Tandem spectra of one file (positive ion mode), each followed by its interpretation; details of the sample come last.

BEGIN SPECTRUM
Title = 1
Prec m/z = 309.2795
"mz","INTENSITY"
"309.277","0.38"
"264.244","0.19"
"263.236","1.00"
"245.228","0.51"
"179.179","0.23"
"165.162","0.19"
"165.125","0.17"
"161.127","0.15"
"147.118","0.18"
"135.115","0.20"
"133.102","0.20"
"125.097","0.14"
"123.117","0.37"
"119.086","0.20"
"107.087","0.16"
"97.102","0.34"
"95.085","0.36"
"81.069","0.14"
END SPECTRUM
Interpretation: [M+H]+ of FA 18:2 ethyl ester, C20H36O2. Eluted at 8.3 min.

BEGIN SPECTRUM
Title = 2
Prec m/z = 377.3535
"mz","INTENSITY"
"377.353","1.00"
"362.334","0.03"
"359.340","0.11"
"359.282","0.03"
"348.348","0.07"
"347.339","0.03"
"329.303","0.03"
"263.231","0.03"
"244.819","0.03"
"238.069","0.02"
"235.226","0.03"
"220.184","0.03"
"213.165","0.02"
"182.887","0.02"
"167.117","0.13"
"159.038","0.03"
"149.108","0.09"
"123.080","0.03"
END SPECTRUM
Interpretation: By mass alone: 149.108 C9H13N2+, 123.080 C8H11O+. No formula scored well. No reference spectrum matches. Eluted at 8.4 min.

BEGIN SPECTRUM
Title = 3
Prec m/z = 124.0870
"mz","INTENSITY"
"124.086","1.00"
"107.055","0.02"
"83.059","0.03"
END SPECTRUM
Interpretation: Ion formula C6H10N3+; adduct and structure open. This scan alone may not settle the call. Eluted at 8.4 min.

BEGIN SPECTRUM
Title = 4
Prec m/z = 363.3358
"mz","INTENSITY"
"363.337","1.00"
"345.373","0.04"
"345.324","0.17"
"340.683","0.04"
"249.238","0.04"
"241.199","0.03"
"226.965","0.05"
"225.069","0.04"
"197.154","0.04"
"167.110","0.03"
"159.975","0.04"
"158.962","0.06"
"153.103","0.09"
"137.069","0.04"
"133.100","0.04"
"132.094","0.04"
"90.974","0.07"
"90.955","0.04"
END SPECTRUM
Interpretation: Neutral losses: H2O to 345.324. By mass alone: 153.103 C8H13N2O+. No formula scored well. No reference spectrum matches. Eluted at 8.4 min.

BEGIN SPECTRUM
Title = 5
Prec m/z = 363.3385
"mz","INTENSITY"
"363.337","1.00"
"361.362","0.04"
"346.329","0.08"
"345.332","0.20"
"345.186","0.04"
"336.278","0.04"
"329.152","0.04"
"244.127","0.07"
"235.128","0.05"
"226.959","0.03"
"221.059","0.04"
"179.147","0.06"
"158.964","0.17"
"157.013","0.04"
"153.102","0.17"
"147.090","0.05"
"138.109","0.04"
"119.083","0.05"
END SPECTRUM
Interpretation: By mass alone: 157.013 C6H5O5+, 153.102 C8H13N2O+. No formula scored well. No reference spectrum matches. Eluted at 8.4 min.

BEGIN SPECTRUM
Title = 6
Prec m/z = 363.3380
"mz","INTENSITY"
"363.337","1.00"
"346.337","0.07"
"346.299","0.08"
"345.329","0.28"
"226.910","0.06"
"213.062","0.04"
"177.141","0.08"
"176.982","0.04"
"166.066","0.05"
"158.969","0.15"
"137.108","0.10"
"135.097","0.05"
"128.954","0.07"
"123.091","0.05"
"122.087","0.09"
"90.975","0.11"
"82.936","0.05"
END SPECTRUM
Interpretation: By mass alone: 137.108 C8H13N2+, 123.091 C7H11N2+. No formula scored well. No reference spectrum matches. Eluted at 8.5 min.

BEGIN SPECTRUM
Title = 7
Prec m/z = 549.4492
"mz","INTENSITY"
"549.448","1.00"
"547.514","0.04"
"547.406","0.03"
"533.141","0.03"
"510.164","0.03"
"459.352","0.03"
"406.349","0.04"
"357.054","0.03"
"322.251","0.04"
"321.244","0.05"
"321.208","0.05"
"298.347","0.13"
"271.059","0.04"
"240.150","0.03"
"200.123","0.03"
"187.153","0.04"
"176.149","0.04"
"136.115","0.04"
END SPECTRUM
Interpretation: Tentative composition C32H62NaO5+. This ion alone may not settle the call. Eluted at 8.6 min.

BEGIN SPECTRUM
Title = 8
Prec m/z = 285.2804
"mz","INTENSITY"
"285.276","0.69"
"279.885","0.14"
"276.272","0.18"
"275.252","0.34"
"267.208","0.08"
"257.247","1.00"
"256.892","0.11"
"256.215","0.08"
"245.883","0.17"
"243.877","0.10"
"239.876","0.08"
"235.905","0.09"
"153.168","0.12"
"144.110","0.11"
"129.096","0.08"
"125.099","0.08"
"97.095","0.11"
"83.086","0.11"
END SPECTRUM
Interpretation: Neutral losses: C2H4 to 257.247. By mass alone: 83.086 C6H11+. No formula scored well. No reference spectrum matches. Eluted at 8.6 min.

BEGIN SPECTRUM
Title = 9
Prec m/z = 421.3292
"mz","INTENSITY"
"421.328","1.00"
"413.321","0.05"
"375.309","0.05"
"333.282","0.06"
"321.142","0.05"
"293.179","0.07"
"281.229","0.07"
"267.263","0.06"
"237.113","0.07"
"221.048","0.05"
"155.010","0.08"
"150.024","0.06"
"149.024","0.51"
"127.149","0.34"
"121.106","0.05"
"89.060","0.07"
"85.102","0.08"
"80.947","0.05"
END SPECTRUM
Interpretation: Tentative composition C24H46NaO4+. This ion alone may not settle the call. Eluted at 8.6 min.

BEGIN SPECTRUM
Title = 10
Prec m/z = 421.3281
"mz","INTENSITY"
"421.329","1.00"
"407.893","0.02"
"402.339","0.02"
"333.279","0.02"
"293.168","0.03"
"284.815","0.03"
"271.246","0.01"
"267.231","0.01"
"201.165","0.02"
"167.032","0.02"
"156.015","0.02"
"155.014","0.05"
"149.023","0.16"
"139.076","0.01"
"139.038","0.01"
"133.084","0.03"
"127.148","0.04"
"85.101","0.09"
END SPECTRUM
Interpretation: Tentative composition C24H46NaO4+. This ion alone may not settle the call. Eluted at 8.6 min.

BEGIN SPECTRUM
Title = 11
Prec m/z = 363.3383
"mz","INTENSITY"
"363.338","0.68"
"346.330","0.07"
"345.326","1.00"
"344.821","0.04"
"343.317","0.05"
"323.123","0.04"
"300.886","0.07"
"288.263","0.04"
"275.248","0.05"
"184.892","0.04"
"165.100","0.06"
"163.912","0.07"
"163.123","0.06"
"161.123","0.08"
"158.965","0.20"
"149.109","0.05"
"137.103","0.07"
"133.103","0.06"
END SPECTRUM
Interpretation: Neutral losses: H2O to 345.326. Tentative formulas, best first: C23H43N2O+ (29% of fragment height). Top candidate: [M+H]+ of C23H42N2O. Assuming C23H43N2O+: assigned ions: 345.326 C23H41N2+, 275.248 C18H31N2+, 163.123 C10H15N2+. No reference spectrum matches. Eluted at 8.6 min.

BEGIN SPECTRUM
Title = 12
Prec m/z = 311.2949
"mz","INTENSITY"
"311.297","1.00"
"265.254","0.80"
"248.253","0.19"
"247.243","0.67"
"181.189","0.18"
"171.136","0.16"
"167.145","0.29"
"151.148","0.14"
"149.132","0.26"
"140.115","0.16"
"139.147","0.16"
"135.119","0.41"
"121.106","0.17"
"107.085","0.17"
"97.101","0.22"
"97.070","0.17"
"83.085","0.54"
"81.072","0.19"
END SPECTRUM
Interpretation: By mass alone: 151.148 C11H19+, 139.147 C10H19+, 107.085 C8H11+, 97.101 C7H13+, 83.085 C6H11+. No formula scored well. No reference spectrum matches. Eluted at 8.7 min.

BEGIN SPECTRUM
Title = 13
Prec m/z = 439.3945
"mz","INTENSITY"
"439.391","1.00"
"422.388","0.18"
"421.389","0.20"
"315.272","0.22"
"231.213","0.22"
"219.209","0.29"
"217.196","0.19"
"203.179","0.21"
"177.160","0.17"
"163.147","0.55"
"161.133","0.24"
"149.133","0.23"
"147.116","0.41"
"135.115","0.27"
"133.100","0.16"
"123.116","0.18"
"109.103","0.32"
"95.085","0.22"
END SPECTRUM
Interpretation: Tentative composition C31H51O+. Eluted at 8.7 min.

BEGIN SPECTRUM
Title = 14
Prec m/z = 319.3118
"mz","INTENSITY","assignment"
"319.312","1.00","C21H39N2+ precursor"
"302.287","0.02",""
"289.263","0.02","C19H33N2+ (C2H6 lost)"
"277.279","0.02",""
"259.075","0.02",""
"257.184","0.02",""
"252.818","0.02",""
"218.903","0.02",""
"141.982","0.02",""
"139.992","0.02",""
"136.095","0.02",""
"135.092","0.02","C8H11N2+"
"123.092","0.17","C7H11N2+"
"122.082","0.02",""
"121.079","0.02",""
"116.971","0.02",""
"108.069","0.02",""
"83.086","0.02","C6H11+"
END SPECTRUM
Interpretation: Ion C21H39N2+, likely [M+H]+ of C21H38N2; structure open. (p = 0.81). Eluted at 8.7 min.

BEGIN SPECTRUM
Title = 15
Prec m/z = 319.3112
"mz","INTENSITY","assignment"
"319.312","1.00","C21H39N2+ precursor"
"311.354","0.01",""
"304.286","0.02","C20H36N2+•"
"302.291","0.01",""
"252.878","0.01",""
"221.166","0.01",""
"219.204","0.01",""
"184.887","0.02",""
"149.107","0.01","C9H13N2+"
"136.100","0.01",""
"135.091","0.01","C8H11N2+"
"132.994","0.01",""
"124.094","0.01",""
"123.091","0.11","C7H11N2+"
"122.084","0.02","C7H10N2+•"
"80.943","0.01",""
END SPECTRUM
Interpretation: Likely N,N-dimethyl-1-tetradecylpyridin-1-ium-4-amine, CCCCCCCCCCCCCC[n+]1ccc(N(C)C)cc1 or a close isomer (C21H39N2, [M]+). (p = 0.71). Eluted at 8.7 min.
Chance of each structure for C21H39N2 [M]+: 0.71 N,N-dimethyl-1-tetradecylpyridin-1-ium-4-amine, CCCCCCCCCCCCCC[n+]1ccc(N(C)C)cc1; 0.29 not listed

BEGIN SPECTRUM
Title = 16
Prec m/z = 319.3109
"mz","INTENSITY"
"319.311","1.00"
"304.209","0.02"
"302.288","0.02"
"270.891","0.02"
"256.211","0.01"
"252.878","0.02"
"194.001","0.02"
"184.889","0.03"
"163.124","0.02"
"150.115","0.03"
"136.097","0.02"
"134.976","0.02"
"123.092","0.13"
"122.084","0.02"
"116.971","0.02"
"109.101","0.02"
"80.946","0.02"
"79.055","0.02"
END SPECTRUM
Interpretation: Tentative composition C21H39N2+. This scan alone may not settle the call. Eluted at 8.8 min.

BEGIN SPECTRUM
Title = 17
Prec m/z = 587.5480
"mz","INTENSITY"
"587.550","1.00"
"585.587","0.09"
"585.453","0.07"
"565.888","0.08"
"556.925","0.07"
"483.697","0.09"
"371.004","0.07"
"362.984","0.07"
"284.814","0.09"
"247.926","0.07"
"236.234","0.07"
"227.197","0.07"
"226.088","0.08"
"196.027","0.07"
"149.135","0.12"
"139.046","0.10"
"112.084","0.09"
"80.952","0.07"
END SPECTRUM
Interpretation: Tentative composition C36H72N2NaO2+. This ion alone may not settle the call. Eluted at 8.8 min.

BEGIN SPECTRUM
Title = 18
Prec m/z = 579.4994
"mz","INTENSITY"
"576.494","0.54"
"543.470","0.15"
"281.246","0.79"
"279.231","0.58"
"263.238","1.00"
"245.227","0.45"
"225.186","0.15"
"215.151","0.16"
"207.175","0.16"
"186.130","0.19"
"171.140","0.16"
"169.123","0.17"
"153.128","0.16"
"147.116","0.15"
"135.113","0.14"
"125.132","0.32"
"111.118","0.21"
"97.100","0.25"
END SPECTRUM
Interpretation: Ion formula C36H67O5+; adduct and structure open. Eluted at 8.8 min.

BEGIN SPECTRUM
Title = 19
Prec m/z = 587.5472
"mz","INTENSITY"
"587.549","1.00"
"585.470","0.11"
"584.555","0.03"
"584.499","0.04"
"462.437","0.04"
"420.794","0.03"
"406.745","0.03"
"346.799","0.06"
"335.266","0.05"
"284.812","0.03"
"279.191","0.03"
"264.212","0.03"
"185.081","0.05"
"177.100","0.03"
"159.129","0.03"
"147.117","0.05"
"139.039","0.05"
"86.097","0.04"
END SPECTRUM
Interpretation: Tentative composition C36H72N2NaO2+. This ion alone may not settle the call. Eluted at 8.8 min.

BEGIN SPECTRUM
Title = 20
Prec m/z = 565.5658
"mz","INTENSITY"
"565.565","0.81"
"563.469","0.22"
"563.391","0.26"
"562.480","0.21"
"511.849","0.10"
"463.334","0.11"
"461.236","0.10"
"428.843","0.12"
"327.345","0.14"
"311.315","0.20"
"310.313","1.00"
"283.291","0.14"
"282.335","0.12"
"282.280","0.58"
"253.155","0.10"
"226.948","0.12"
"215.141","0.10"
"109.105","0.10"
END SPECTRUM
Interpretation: Tentative composition C36H73N2O2+. This scan alone may not settle the call. Eluted at 8.8 min.

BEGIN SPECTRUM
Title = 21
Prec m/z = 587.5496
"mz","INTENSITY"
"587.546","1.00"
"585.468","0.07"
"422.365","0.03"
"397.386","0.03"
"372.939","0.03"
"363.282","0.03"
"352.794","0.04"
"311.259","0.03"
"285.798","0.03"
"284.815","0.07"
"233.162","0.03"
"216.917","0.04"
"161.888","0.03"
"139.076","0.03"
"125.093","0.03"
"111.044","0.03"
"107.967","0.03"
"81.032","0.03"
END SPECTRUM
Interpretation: Tentative composition C36H72N2NaO2+. This ion alone may not settle the call. Eluted at 8.8 min.

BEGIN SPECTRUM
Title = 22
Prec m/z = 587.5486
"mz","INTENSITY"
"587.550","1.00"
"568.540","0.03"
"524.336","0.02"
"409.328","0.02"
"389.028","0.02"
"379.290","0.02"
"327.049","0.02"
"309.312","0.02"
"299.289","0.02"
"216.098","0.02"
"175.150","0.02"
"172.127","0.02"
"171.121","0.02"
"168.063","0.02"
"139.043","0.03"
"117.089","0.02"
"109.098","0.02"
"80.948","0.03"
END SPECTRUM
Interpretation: Tentative composition C36H72N2NaO2+. This ion alone may not settle the call. Eluted at 8.8 min.

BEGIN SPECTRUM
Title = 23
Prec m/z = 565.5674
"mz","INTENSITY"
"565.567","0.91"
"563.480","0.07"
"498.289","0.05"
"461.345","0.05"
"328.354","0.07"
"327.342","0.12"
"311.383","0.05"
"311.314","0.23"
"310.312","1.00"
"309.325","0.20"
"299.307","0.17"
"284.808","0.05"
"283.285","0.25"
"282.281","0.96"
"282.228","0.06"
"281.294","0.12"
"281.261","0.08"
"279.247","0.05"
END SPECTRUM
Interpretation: Ion formula C36H73N2O2+; adduct and structure open. This scan alone may not settle the call. Eluted at 8.9 min.

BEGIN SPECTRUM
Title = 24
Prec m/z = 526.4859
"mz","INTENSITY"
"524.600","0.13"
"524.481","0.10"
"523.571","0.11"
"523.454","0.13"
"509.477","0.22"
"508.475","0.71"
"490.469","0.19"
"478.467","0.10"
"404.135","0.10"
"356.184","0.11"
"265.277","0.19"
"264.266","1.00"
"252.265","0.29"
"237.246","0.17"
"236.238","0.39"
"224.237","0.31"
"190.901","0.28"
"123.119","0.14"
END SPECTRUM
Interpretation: Ion formula C32H64NO4+; adduct and structure open. This scan alone may not settle the call. Some main peaks are unassigned, so the spectrum may be mixed. Eluted at 8.9 min.

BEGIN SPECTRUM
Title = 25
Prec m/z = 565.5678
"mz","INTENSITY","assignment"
"565.569","1.00","C36H73N2O2+ precursor"
"563.412","0.06",""
"563.380","0.05",""
"562.487","0.06",""
"328.332","0.09",""
"327.337","0.15","C20H43N2O+"
"311.315","0.26",""
"311.278","0.05",""
"310.310","0.81","C20H40NO+"
"309.323","0.12",""
"300.308","0.06",""
"300.285","0.04",""
"299.310","0.11",""
"284.288","0.04",""
"283.282","0.14",""
"282.278","0.70","C18H36NO+"
"281.298","0.20",""
"226.950","0.04",""
END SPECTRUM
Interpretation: Likely N-[2-(hexadecanoylamino)ethyl]octadecanamide, CCCCCCCCCCCCCCCCCC(=O)NCCNC(=O)CCCCCCCCCCCCCCC or a close isomer (C36H72N2O2, [M+H]+). Likely class: Fatty Acyls. This scan alone may not settle the call. (p = 0.74). Eluted at 8.9 min.
Chance of each structure for C36H72N2O2 [M+H]+: 0.74 N-[2-(hexadecanoylamino)ethyl]octadecanamide, CCCCCCCCCCCCCCCCCC(=O)NCCNC(=O)CCCCCCCCCCCCCCC; 0.26 not listed

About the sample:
Organism: Homo sapiens
Acquired on: impact
Preparation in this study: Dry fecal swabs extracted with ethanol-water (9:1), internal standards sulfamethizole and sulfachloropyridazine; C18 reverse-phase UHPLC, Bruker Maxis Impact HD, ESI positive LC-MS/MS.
Material: feces
Clinical group: healthy
Method: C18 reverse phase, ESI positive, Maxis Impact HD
Extract: ethanol-water (9:1)
Time: day 12
Data set: Malawi Legume Study
MassIVE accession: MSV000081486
